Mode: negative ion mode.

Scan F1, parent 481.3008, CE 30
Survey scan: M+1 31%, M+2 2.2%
strong (>30%): 96.960 [HO4S-] 481.300 [C27H45O5S- (precursor)]
medium (5-30%): 53.480
weak (<5%): 53.477 67.971
Assignment: Best ion formula, uncertain: C27H45O5S-. Class: Steroids and steroid derivatives. Observed at 14.8 min.
Structure candidates for C27H46O5S [M-H]-, most likely first: larsucosterol, CC(CCCC(C)(C)O)C1CCC2C3CC=C4CC(OS(=O)(=O)O)CCC4(C)C3CCC12C (0.14) | hydroxycholesterol 24-sulfate, CC(C)C(CCC(C)C1CCC2C3CC=C4CC(O)CCC4(C)C3CCC12C)OS(=O)(=O)O (0.06) | hydroxycholesterol 3-sulfate, CC(C)C(O)CCC(C)C1CCC2C3CC=C4CC(OS(=O)(=O)O)CCC4(C)C3CCC12C (0.06) | something else (0.74)

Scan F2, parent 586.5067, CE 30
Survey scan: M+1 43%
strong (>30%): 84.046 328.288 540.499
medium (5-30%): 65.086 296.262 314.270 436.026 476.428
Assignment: Neutral losses: CH2O2 to 540.499. Observed at 14.8 min.

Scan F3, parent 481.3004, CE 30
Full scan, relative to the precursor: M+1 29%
strong (>30%): 96.960 [HO4S-] 481.300 [C27H45O5S- (precursor)]
medium (5-30%): 67.971 67.975
weak (<5%): 129.076 199.189 288.761
Assignment: Ion C27H45O5S-, likely [M-H]- of C27H46O5S; structure open. Class: Steroids and steroid derivatives. Observed at 15.0 min.
Structure candidates for C27H46O5S [M-H]-, most likely first: larsucosterol, CC(CCCC(C)(C)O)C1CCC2C3CC=C4CC(OS(=O)(=O)O)CCC4(C)C3CCC12C (0.11) | hydroxycholesterol 24-sulfate, CC(C)C(CCC(C)C1CCC2C3CC=C4CC(O)CCC4(C)C3CCC12C)OS(=O)(=O)O (0.10) | hydroxycholesterol 3-sulfate, CC(C)C(O)CCC(C)C1CCC2C3CC=C4CC(OS(=O)(=O)O)CCC4(C)C3CCC12C (0.08) | 26-hydroxycholesterol 3-sulfate, CC(CO)CCCC(C)C1CCC2C3CC=C4CC(OS(=O)(=O)O)CCC4(C)C3CCC12C (0.04) | CC(CCCC(C)C1CCC2C3CC=C4CCCCC4(C)C3CCC12C)C(O)OS(=O)(=O)O (0.04) | something else (0.63)

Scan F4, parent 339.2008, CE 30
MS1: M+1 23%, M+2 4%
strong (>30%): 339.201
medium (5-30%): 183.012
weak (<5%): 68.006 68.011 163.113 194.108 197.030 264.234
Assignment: Best ion formula, uncertain: C19H31O3S-. This scan alone may not settle the call. Observed at 15.3 min.

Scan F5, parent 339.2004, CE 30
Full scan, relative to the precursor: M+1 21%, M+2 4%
strong (>30%): 339.200 [C19H31O3S- (precursor)]
medium (5-30%): 183.012 [C8H7O3S- (C11H24 lost)]
weak (<5%): 54.998 182.837 198.970 299.132
Assignment: Best ion formula, uncertain: C19H31O3S-. Observed at 16.1 min.

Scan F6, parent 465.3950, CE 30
strong (>30%): 96.960 101.061 [C5H9O2-] 363.327 [C24H43O2- (C5H10O2 lost)] 381.338 [C24H45O3- (C5H8O lost)] 465.396 [C29H53O4- (precursor)]
medium (5-30%): 335.333 [C23H43O- (C6H10O3 lost)] 382.342
weak (<5%): 115.962 364.327 446.855
Assignment: Composition C29H53O4-; not identified further. Class: Fatty Acyls. The spectrum may be mixed. Observed at 16.8 min.

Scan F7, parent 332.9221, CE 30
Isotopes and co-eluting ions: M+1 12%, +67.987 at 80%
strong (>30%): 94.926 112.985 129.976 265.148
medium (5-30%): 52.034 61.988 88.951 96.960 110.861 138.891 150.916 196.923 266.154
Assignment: Reads as inorganic or metal-containing ion. Observed at 18.1 min.

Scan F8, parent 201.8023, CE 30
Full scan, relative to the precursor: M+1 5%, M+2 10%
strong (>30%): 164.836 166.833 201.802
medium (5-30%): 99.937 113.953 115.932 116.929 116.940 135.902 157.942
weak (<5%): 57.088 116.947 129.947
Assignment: Reads as inorganic or metal-containing ion. Observed at 18.1 min.

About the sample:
MS platform: Thermo Scientific Q Exactive Plus
